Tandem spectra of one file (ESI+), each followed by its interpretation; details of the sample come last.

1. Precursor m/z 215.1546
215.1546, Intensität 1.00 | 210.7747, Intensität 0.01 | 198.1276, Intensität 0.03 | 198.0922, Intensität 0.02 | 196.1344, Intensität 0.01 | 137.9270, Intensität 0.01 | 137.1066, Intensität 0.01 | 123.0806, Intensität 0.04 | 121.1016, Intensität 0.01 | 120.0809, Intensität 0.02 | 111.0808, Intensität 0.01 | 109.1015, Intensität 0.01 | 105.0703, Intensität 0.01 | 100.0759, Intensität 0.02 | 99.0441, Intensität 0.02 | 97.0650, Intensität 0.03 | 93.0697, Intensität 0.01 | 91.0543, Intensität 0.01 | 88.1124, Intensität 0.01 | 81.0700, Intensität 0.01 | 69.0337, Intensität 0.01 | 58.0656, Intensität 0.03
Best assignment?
Best ion formula, uncertain: C14H19N2+. Retention 3.0 min.

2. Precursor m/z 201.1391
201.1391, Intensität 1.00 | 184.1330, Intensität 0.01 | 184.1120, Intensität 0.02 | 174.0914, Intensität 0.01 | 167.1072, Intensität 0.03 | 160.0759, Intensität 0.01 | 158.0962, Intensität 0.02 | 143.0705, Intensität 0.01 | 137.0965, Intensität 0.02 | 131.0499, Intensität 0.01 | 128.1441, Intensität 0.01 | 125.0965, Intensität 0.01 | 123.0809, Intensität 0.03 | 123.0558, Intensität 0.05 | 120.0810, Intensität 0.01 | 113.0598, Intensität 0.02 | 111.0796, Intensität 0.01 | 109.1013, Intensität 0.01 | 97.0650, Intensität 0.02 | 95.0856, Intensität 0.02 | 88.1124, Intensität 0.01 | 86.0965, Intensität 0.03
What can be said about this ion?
Precursor loses NH3 to 184.1120. Small ions: 120.0810 C8H10N+, 109.1013 C8H13+, 95.0856 C7H11+. Commonly read as 120.0810 (phenylalanine immonium), though other structures fit. Retention 3.0 min.

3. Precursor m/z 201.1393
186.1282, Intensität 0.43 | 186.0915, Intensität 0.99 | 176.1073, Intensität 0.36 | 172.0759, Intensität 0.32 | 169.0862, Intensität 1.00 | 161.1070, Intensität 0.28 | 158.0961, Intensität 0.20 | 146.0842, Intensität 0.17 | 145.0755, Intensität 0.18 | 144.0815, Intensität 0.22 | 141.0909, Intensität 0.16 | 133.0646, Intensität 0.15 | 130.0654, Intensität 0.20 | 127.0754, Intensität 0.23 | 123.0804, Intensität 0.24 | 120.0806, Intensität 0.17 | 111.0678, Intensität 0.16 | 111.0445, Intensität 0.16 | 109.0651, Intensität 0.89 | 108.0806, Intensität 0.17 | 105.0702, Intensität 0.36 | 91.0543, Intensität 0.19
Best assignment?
Small ions: 144.0815 C10H10N+, 130.0654 C9H8N+, 120.0806 C8H10N+, 108.0806 C7H10N+, 105.0702 C8H9+, 91.0543 C7H7+. Commonly read as 130.0654 (indole methylene), 120.0806 (phenylalanine immonium), 91.0543 (benzyl or tropylium), though other structures fit. Retention 3.0 min.

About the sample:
Organism or sample type: Homo sapiens
Mass spectrometer: Q Exactive
Run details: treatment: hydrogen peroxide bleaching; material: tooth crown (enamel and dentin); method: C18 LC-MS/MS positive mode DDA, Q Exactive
Dataset: phase 3 300 human teeth samples
